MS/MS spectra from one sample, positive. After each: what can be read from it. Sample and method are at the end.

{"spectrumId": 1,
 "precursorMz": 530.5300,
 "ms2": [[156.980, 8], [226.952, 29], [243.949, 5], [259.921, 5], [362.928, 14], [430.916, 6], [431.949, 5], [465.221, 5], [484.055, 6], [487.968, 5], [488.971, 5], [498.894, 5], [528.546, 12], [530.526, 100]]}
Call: Tentative composition C34H69NNaO+. Another ion of the same compound would help confirm this. RT = 12.5 min

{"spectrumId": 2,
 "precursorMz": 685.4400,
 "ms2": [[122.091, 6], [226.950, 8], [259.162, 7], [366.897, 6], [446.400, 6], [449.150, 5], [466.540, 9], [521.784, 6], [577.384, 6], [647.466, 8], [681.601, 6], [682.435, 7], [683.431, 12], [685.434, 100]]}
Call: Tentative composition C42H63NaO4P+. Another ion of the same compound would help confirm this. RT = 12.4 min

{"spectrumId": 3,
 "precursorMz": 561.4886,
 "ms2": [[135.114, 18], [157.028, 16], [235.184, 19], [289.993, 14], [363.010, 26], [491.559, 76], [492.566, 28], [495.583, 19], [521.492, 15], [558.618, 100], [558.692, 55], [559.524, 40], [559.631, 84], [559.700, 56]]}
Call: Tentative composition C34H66NaO4+. Another ion of the same compound would help confirm this. Much of the strong signal is not assigned to this ion. RT = 12.3 min

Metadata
Source: Cyanobacteria
Instrument: maXis
Preparation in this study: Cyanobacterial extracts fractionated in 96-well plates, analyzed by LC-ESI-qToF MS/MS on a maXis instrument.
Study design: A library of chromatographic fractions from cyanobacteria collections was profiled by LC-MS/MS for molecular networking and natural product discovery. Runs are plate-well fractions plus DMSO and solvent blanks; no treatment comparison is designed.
Method: LC-ESI-qToF MS/MS, maXis
Title: Cyanobacteria
